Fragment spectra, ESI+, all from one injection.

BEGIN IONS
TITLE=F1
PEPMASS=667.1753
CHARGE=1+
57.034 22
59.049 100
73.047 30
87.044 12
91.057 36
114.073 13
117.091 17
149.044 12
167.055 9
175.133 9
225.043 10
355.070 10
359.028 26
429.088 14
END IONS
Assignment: Low-mass fragments fit 149.044 C5H9O5+, 117.091 C6H13O2+, 87.044 C4H7O2+, 59.049 C3H7O+, 57.034 C3H5O+. Eluted at 4.3 min.

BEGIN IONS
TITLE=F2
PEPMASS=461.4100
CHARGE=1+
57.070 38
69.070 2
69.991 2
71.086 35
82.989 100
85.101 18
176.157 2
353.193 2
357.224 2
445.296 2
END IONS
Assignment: Ion formula probably C27H58O3P+. Confidence 0.71. Eluted at 4.8 min.

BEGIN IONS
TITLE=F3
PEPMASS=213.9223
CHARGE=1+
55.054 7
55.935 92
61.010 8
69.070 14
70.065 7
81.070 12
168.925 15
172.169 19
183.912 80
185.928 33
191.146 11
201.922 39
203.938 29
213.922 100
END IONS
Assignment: Mass differences fit CO to 185.928, CH2O to 183.912. Eluted at 2.8 min.

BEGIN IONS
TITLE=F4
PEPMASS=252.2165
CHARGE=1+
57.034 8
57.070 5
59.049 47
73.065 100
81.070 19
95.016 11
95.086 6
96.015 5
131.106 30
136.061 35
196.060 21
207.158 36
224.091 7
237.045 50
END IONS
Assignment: Likely formula C12H26O4 ([M+NH4]+, ion C12H30NO4+). Confidence 0.70. Eluted at 3.0 min.
Chance of each structure for C12H26O4 [M+NH4]+: 2-[2-(2-ethoxypropoxy)propoxy]-1-methoxypropane, CCOC(C)COC(C)COC(C)COC: 38%; 1-ethoxy-2-[2-(2-methoxypropoxy)propoxy]propane, CCOCC(C)OCC(C)OCC(C)OC: 17%; something else: 45%

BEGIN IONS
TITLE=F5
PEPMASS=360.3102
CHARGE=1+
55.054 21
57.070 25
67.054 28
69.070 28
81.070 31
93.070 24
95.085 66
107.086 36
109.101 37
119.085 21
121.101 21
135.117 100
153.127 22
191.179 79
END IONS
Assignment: Ion formula probably C20H42NO4+. Confidence 0.58. Eluted at 3.2 min.
Chance of each structure for C20H38O4 [M+NH4]+: 3-hexanoyloxytetradecanoic acid, CCCCCCCCCCCC(CC(=O)O)OC(=O)CCCCC: 6%; 8-hexanoyloxytetradecanoic acid, CCCCCCC(CCCCCCC(=O)O)OC(=O)CCCCC: 4%; something else: 90%

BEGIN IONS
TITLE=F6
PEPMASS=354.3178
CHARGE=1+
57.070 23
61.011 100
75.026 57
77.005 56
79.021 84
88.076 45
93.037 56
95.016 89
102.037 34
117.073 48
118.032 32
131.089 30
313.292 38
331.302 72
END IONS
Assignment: Low-mass fragments fit 88.076 C4H10NO+, 57.070 C4H9+. Eluted at 3.8 min.

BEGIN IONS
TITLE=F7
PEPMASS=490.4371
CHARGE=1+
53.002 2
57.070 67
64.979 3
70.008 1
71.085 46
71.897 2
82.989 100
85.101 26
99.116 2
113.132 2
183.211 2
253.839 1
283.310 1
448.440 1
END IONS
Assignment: Ranked ion formulas (unconfirmed): C28H61NO3P+ (score 0.46, explains 81%). Low-mass fragments fit 85.101 C6H13+, 71.085 C5H11+, 57.070 C4H9+. Eluted at 4.7 min.

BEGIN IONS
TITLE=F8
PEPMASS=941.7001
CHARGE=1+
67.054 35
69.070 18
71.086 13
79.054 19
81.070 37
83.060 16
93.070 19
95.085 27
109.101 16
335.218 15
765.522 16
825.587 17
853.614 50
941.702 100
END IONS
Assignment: Low-mass fragments fit 109.101 C8H13+, 95.085 C7H11+, 93.070 C7H9+, 83.060 C4H7N2+, 81.070 C6H9+, 79.054 C6H7+, 69.070 C5H9+, 67.054 C5H7+. Eluted at 5.0 min.

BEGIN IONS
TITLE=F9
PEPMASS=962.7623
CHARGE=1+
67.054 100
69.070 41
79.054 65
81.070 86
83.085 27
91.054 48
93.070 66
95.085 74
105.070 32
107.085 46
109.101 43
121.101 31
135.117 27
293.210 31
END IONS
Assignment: Low-mass fragments fit 109.101 C8H13+, 107.085 C8H11+, 95.085 C7H11+, 93.070 C7H9+, 91.054 C7H7+, 81.070 C6H9+, 79.054 C6H7+, 67.054 C5H7+. Often a marker: 91.054 (benzyl or tropylium); isomers are possible. Eluted at 5.0 min.

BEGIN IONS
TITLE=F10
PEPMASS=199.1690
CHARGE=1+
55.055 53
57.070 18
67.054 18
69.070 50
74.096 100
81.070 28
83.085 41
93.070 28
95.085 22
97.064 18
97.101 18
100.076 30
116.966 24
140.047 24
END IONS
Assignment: Low-mass fragments fit 97.101 C7H13+, 97.064 C6H9O+, 95.085 C7H11+, 83.085 C6H11+, 81.070 C6H9+, 69.070 C5H9+, 67.054 C5H7+, 55.055 C4H7+. Eluted at 2.8 min.

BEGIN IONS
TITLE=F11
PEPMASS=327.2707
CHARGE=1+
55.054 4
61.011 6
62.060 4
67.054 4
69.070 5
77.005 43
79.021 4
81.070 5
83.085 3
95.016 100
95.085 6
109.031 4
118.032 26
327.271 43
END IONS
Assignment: Low-mass fragments fit 95.085 C7H11+, 81.070 C6H9+. Eluted at 3.4 min.

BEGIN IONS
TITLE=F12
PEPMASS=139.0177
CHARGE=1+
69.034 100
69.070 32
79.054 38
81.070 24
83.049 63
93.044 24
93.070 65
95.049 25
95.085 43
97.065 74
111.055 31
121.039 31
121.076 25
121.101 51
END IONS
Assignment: Low-mass fragments fit 93.044 C5H5N2+. Eluted at 3.1 min.

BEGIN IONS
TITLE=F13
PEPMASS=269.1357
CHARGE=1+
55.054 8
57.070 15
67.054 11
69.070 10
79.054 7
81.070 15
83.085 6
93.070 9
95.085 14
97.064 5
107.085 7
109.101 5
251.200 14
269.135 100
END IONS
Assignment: Ion formula probably C12H22NaO5+. This spectrum alone may not be enough to confirm it. Confidence 0.71. Eluted at 3.0 min.

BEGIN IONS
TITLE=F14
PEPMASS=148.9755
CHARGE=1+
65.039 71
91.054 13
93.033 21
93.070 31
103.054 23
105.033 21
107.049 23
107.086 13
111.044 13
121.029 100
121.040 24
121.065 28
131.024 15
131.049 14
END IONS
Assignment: Unknown. Eluted at 2.8 min.

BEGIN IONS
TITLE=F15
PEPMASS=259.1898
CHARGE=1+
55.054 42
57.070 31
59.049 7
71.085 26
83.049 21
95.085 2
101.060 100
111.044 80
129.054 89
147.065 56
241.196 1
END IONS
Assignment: [M+H]+ of C14H26O4; probably Mono(2-ethylhexyl) adipate, CCCCC(CC)COC(=O)CCCCC(=O)O or a near isomer. Likely class: Fatty Acyls. Confidence 0.83. Eluted at 3.9 min.
Chance of each structure for C14H26O4 [M+H]+: Mono(2-ethylhexyl) adipate, CCCCC(CC)COC(=O)CCCCC(=O)O: 33%; Diisobutyl adipate, CC(C)COC(=O)CCCCC(=O)OCC(C)C: 4%; something else: 63%

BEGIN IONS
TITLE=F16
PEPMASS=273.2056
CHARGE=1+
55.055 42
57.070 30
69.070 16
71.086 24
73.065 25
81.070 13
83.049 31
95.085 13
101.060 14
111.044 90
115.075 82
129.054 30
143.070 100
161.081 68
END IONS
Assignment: [M+H]+ of C15H28O4; a weak lead is 1-O-ethyl 6-O-heptyl hexanedioate, CCCCCCCOC(=O)CCCCC(=O)OCC or something close to it. Confidence 0.51. Eluted at 3.4 min.

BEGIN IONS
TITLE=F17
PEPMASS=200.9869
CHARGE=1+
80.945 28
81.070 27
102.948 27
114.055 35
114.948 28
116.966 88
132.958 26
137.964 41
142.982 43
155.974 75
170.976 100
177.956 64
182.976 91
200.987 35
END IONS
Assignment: Likely inorganic or metal-containing ion. Confidence 0.80. Eluted at 2.8 min.

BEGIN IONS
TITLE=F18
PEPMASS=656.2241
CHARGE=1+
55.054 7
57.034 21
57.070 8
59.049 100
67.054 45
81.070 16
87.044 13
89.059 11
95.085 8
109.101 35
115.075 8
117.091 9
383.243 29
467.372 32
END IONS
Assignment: Ranked ion formulas (unconfirmed): C22H42NO21+ (score 0.15, explains 92%). Low-mass fragments fit 117.091 C6H13O2+, 109.101 C8H13+, 89.059 C4H9O2+, 87.044 C4H7O2+, 81.070 C6H9+, 67.054 C5H7+, 59.049 C3H7O+, 57.034 C3H5O+. Eluted at 4.0 min.

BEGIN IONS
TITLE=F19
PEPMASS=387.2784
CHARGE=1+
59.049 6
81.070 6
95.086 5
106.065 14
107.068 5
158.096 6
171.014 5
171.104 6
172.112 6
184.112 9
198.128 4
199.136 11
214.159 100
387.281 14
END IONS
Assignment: [M+H]+ of C27H34N2; a weak lead is CC1=CC(C)(C)Nc2ccc(C(C)(C)c3ccc4c(c3)C(C)=CC(C)(C)N4)cc21 or something close to it. Confidence 0.52. Eluted at 3.9 min.
Chance of each structure for C27H34N2 [M+H]+: CC1=CC(C)(C)Nc2ccc(C(C)(C)c3ccc4c(c3)C(C)=CC(C)(C)N4)cc21: 35%; CC1=CC(C)(C)Nc2cc(C(C)(C)c3ccc4c(c3)NC(C)(C)C=C4C)ccc21: 7%; something else: 58%

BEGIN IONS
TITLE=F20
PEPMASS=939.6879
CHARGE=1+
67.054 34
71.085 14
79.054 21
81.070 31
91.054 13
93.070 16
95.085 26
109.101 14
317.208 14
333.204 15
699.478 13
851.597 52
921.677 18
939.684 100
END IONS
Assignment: Mass differences fit H2O to 921.677. Low-mass fragments fit 109.101 C8H13+, 95.085 C7H11+, 93.070 C7H9+, 91.054 C7H7+, 81.070 C6H9+, 79.054 C6H7+, 71.085 C5H11+, 67.054 C5H7+. Often a marker: 91.054 (benzyl or tropylium); isomers are possible. Eluted at 4.8 min.

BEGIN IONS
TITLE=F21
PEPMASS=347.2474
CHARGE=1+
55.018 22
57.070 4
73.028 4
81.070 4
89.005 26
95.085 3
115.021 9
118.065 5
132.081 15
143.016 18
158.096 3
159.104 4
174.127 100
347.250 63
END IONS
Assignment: Possibly a dimer of the ion at 174.127. Ranked ion formulas (unconfirmed): C24H31N2+ (score 0.20, explains 60%). Low-mass fragments fit 174.127 C12H16N+, 132.081 C9H10N+, 55.018 C3H3O+. Eluted at 3.5 min.

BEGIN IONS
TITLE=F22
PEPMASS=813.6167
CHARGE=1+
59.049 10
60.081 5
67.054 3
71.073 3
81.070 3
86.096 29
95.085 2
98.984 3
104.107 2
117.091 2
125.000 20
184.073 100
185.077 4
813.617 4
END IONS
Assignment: Low-mass fragments fit 86.096 C5H12N+, 60.081 C3H10N+, 59.049 C3H7O+. Eluted at 5.0 min.

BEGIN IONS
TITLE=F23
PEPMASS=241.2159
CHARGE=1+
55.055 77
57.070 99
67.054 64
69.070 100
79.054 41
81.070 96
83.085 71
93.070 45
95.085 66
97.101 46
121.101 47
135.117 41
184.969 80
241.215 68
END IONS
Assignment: Low-mass fragments fit 97.101 C7H13+, 95.085 C7H11+, 83.085 C6H11+, 81.070 C6H9+, 69.070 C5H9+, 67.054 C5H7+, 57.070 C4H9+, 55.055 C4H7+. Eluted at 2.8 min.

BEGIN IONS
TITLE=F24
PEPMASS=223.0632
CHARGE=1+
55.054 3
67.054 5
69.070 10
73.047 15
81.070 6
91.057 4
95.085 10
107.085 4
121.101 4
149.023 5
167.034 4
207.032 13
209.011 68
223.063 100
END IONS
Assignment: Low-mass fragments fit 107.085 C8H11+, 95.085 C7H11+, 81.070 C6H9+, 69.070 C5H9+, 67.054 C5H7+, 55.054 C4H7+. Eluted at 4.0 min.

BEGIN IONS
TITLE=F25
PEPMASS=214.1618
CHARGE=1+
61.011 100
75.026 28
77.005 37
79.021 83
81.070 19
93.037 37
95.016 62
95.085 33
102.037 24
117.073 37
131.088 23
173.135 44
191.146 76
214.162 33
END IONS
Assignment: Ion formula probably C12H24NS+. This spectrum alone may not be enough to confirm it. Eluted at 3.2 min.

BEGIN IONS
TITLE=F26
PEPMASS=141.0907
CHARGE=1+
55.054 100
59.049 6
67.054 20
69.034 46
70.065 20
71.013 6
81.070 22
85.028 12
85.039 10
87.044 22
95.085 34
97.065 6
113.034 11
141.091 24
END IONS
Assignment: Mass differences fit CH2O2 to 95.085, C4H8 to 85.028, C2H4O2 to 81.070. Low-mass fragments fit 95.085 C7H11+, 87.044 C4H7O2+, 85.028 C4H5O2+, 81.070 C6H9+, 70.065 C4H8N+, 69.034 C4H5O+, 67.054 C5H7+, 55.054 C4H7+. Often a marker: 70.065 (proline immonium); isomers are possible. Eluted at 3.2 min.

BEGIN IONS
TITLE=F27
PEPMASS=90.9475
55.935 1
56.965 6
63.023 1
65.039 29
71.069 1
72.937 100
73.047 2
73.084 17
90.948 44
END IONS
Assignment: Mass differences fit H2O to 72.937. Eluted at 2.8 min.

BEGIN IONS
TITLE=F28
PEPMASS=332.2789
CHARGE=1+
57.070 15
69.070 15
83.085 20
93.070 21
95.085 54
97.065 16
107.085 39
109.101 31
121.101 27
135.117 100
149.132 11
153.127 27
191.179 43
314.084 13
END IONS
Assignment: Likely formula C18H34O4 ([M+NH4]+, ion C18H38NO4+). Confidence 0.88. Eluted at 3.2 min.
Chance of each structure for C18H34O4 [M+NH4]+: CC(C)CC(C)(C#CC(C)(CC(C)C)OCCO)OCCO: 20%; something else: 80%

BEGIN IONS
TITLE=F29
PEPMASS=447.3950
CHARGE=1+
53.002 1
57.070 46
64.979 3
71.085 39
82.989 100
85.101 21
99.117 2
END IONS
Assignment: Likely formula C26H55O3P ([M+H]+, ion C26H56O3P+). Confidence 0.88. Eluted at 4.6 min.
Chance of each structure for C26H55O3P [M+H]+: ditridecyl hydrogen phosphite, CCCCCCCCCCCCCOP(O)OCCCCCCCCCCCCC: 30%; bis(11-methyldodecyl) hydrogen phosphite, CC(C)CCCCCCCCCCOP(O)OCCCCCCCCCCC(C)C: 7%; octyl bis(3,5,5-trimethylhexyl) phosphite, CCCCCCCCOP(OCCC(C)CC(C)(C)C)OCCC(C)CC(C)(C)C: 4%; decyl dioctyl phosphite, CCCCCCCCCCOP(OCCCCCCCC)OCCCCCCCC: 4%; CC(C)CCCCCCCOP(OCCCCCC(C)C)OCCCCCC(C)C (in silico): 3%; something else: 52%

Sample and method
Mass spectrometer: Q Exactive
This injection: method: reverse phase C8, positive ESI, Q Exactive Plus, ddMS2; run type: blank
Study: Mice GIMap Large-Intestine Positive
